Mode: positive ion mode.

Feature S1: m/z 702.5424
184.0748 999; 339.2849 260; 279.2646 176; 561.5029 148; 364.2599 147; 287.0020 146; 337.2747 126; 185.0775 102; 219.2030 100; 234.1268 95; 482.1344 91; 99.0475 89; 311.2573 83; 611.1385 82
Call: Ion formula probably C39H77NO7P+. It comes off at 6.5 min.
Annotated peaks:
  337.2747: C21H37O3+
  311.2573: C19H35O3+

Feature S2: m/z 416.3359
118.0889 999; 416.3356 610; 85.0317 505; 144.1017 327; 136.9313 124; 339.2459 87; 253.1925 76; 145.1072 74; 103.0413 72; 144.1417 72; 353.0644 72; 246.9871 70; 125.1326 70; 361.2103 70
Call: Ion formula probably C23H46NO5+. This scan alone may not settle the call. Some main peaks are unassigned, so the spectrum may be mixed. It comes off at 6.6 min.

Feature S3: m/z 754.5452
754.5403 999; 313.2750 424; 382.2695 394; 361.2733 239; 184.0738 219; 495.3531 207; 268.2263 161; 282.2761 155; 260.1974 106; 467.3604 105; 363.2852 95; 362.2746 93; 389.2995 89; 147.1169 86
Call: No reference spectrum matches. No formula scored well. Small ions: 147.1169 C11H15+. It comes off at 6.6 min.

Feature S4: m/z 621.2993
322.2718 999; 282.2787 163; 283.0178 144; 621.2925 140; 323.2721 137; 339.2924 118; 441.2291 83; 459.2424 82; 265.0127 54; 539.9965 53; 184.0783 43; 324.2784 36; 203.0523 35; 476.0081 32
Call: Ion formula probably C27H51NaO12P+. Another ion of the same compound would help confirm this. Some main peaks are unassigned, so the spectrum may be mixed. It comes off at 6.7 min.

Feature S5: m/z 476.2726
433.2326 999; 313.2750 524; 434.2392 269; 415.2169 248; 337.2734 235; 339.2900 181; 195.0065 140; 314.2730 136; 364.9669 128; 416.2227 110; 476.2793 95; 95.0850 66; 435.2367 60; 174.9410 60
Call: A weak lead: LPE 16:0, C21H44NO7P, [M+Na]+. It comes off at 6.7 min.
Annotated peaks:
  476.2793: precursor
  433.2326: C19H39NaO7P+ (loss of C2H5N)
  313.2750: C19H37O3+
  95.0850: C7H11+

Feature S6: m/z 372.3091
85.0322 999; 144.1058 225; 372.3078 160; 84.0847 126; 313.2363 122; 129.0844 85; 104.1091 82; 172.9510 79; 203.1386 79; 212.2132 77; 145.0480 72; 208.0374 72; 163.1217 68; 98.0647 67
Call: Composition C21H42NO4+; not identified further. Some main peaks are unassigned, so the spectrum may be mixed. It comes off at 6.7 min.

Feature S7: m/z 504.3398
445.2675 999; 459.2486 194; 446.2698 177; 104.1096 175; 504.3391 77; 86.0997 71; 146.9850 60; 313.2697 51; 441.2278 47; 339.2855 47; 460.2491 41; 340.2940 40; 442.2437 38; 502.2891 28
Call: C24H52NNaO6P+; most likely C24H52NO6P as [M+Na]+. No structure assigned. Class: Glycerophospholipids. It comes off at 6.8 min.
Annotated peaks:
  504.3391: precursor
  445.2675: C21H43NaO6P+ (loss of C3H9N)
  339.2855: C19H40NaO3+
  146.9850: C4H4O4P+

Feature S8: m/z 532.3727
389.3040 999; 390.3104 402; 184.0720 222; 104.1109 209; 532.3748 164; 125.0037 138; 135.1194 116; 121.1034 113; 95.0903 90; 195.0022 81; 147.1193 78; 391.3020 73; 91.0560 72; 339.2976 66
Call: Ion formula probably C28H55NO6P+. Class: Glycerophospholipids. This scan alone may not settle the call. It comes off at 6.9 min.
Annotated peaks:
  532.3748: precursor
  390.3104: C21H45NO3P+
  389.3040: C25H41O3+

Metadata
Sample origin: Homo sapiens
Acquired on: maXis
Run details: extract: ethyl acetate and methanol; clinical group: cystic fibrosis; method: Bruker maXis Impact II, C18 reversed-phase LC-MS/MS; material: sputum
Title: Longitudinal CF Sputum Samples
